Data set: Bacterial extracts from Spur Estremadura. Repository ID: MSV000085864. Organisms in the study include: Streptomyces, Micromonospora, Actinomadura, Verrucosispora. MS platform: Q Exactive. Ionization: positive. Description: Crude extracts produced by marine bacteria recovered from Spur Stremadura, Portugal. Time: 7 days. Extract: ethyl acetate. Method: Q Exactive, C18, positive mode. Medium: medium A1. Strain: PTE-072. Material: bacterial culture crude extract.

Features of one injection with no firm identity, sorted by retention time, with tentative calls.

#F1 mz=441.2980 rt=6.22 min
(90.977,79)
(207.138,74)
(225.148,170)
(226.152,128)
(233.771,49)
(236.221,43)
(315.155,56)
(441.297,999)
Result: Tentative composition C26H42NaO4+. A better scan would help confirm this.

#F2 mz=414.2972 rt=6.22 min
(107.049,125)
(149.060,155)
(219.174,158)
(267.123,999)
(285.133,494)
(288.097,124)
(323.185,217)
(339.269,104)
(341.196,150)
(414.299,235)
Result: Candidate ion formulas, none certain: C19H45NO6P+ (61% of fragment height).

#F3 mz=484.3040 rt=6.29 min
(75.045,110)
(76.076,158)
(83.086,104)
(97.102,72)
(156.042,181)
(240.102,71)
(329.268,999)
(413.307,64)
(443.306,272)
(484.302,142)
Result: Fragments with one fitting formula: 97.102 C7H13+, 83.086 C6H11+, 76.076 C3H10NO+, 75.045 C3H7O2+. Candidate ion formulas, none certain: C29H42NO5+ (74% of fragment height).

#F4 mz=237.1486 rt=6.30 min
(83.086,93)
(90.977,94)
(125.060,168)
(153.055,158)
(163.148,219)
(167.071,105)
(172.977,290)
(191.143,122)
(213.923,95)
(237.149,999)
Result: Ion C14H21O3+, likely [M+H]+ of C14H20O3; structure open.
Assigned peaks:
237.149: precursor
191.143: C13H19O+
167.071: C9H11O3+
163.148: C12H19+
153.055: C8H9O3+
125.060: C7H9O2+
83.086: C6H11+

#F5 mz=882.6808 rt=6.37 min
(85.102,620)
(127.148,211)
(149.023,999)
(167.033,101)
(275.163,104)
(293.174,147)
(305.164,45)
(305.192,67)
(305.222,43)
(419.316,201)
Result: Fragments with one fitting formula: 127.148 C9H19+, 85.102 C6H13+.

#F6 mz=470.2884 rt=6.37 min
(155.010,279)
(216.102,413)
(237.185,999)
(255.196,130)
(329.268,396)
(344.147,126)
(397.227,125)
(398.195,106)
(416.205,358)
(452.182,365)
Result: Tentative composition C28H40NO5+.
Assigned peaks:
398.195: C23H28NO5+
397.227: C24H31NO4+•
255.196: C15H27O3+
237.185: C15H25O2+
216.102: C13H14NO2+

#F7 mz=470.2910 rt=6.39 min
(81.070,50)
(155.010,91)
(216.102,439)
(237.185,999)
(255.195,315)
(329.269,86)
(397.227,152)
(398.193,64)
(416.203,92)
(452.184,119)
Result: Tentative composition C28H40NO5+.
Assigned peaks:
397.227: C24H31NO4+•
255.195: C15H27O3+
237.185: C15H25O2+
216.102: C13H14NO2+
81.070: C6H9+

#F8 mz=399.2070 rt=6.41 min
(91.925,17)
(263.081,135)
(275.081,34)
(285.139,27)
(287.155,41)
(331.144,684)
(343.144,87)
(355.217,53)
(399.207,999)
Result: Tentative composition C26H27N2O2+.
Assigned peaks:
399.207: precursor
355.217: C25H27N2+
343.144: C22H19N2O2+
331.144: C21H19N2O2+
287.155: C20H19N2+
275.081: C17H11N2O2+
263.081: C16H11N2O2+
